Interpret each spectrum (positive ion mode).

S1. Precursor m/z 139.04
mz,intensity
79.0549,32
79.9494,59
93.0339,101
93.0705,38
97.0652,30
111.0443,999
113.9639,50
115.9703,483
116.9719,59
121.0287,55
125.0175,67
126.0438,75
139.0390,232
By mass alone: 111.0443 C6H7O2+, 93.0339 C6H5O+. Eluted at 127 s.

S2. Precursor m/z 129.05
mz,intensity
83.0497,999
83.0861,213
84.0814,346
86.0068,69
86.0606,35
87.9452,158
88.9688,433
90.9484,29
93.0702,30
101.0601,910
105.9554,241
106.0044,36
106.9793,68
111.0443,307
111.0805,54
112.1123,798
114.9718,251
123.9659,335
No confident match or formula. Eluted at 88 s.

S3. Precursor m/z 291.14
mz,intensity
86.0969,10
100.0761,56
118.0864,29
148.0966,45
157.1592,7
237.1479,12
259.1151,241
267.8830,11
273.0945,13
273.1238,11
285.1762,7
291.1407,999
No confident match or formula. Eluted at 134 s.

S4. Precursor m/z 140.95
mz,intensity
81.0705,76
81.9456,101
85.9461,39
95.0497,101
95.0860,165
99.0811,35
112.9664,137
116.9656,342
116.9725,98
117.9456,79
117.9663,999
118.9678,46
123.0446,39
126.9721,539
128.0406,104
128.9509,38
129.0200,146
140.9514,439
Reads as inorganic or metal-containing ion. Estimated probability 0.80. Eluted at 108 s.

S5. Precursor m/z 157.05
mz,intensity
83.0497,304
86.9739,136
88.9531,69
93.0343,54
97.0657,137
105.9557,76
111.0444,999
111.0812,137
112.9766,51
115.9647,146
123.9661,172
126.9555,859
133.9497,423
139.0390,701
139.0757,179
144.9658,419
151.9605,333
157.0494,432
By mass alone: 111.0444 C6H7O2+, 97.0657 C6H9O+, 93.0343 C6H5O+, 83.0497 C5H7O+. Eluted at 120 s.

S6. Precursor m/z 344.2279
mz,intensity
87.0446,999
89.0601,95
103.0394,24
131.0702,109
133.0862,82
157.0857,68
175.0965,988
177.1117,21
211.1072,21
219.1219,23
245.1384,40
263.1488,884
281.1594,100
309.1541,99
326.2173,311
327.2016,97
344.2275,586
By mass alone: 89.0601 C4H9O2+, 87.0446 C4H7O2+. Eluted at 133 s.

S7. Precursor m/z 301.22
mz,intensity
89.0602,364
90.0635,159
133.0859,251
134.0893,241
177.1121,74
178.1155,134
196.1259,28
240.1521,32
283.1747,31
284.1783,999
By mass alone: 89.0602 C4H9O2+. Possible markers: 89.0602 (polyethylene glycol unit). Eluted at 149 s.

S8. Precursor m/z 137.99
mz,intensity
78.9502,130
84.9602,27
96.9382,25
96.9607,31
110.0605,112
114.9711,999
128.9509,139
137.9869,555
Reads as inorganic or metal-containing ion. Estimated probability 0.80. Eluted at 90 s.

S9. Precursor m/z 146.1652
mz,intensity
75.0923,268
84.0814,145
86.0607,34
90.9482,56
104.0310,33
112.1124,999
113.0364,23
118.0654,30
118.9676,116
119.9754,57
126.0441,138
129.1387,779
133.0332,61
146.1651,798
By mass alone: 129.1387 C7H17N2+, 75.0923 C3H11N2+. Eluted at 124 s.

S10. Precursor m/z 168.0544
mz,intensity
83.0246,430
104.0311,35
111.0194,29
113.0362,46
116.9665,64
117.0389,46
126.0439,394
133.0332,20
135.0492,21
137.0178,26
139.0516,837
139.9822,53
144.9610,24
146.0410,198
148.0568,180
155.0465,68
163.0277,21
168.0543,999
No annotation. Eluted at 149 s.

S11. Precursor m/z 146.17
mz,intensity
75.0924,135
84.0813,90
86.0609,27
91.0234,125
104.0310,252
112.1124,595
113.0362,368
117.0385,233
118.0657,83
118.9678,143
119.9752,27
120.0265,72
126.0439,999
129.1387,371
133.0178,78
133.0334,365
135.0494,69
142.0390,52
Not annotated. Eluted at 118 s.

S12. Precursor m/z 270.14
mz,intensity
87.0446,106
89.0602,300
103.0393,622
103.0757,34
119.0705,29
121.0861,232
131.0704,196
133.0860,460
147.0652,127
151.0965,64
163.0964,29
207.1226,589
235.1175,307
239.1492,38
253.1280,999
No confident match or formula. Eluted at 114 s.

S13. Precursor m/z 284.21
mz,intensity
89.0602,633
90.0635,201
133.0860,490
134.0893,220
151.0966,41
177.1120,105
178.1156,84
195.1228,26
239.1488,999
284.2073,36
Unassigned. Eluted at 140 s.

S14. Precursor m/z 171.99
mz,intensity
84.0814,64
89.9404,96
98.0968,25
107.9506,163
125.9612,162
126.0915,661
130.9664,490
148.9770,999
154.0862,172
Reads as inorganic or metal-containing ion. Estimated probability 0.80. Eluted at 146 s.

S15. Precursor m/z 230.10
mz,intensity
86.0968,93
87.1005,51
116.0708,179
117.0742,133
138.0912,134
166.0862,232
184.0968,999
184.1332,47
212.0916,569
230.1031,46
By mass alone: 116.0708 C5H10NO2+, 86.0968 C5H12N+. Eluted at 94 s.

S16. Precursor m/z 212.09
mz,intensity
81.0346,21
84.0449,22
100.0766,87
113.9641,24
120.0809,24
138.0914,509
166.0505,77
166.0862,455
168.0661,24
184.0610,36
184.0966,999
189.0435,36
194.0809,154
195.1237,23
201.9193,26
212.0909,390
By mass alone: 138.0914 C8H12NO+, 100.0766 C5H10NO+. Eluted at 93 s.

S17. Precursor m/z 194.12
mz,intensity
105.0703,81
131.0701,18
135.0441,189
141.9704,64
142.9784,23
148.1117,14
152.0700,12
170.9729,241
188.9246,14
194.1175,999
Unknown. Eluted at 128 s.

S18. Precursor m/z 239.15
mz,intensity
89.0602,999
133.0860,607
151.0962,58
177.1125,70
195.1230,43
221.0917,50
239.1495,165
By mass alone: 89.0602 C4H9O2+. Possible markers: 89.0602 (polyethylene glycol unit). Eluted at 143 s.

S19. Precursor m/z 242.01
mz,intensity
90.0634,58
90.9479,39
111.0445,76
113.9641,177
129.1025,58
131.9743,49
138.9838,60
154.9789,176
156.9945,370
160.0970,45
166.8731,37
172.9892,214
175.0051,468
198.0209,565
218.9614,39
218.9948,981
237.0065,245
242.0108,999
Likely iron adduct ion: FeC8H12NO4+. Estimated probability 0.91. Eluted at 93 s.

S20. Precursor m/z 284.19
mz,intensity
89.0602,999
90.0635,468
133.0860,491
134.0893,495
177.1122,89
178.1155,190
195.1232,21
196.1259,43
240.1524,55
Unassigned. Eluted at 150 s.

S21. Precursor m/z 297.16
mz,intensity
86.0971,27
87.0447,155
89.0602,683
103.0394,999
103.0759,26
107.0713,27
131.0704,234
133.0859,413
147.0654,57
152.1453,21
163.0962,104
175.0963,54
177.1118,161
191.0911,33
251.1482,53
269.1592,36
Likely magnesium adduct ion: MgC17H23NO2+. Estimated probability 0.78. Eluted at 130 s.

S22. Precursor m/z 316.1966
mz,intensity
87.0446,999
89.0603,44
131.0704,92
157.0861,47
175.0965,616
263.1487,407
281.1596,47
By mass alone: 87.0446 C4H7O2+. Eluted at 136 s.

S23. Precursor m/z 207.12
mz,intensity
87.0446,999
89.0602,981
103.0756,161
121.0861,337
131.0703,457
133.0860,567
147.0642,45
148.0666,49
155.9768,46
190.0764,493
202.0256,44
By mass alone: 131.0703 C6H11O3+. Eluted at 111 s.

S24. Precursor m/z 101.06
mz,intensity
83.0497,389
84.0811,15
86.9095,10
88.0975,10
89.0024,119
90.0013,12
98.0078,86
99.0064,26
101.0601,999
By mass alone: 83.0497 C5H7O+. Eluted at 90 s.

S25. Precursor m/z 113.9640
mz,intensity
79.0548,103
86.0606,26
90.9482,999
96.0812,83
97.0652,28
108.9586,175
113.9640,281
No annotation. Eluted at 92 s.

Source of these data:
Organism or sample type: Homo sapiens
Instrument: Q Exactive
This injection: material: feces; method: Q Exactive
Study: AMG SeedGrant
Keywords: fecal, American gut, uk gut
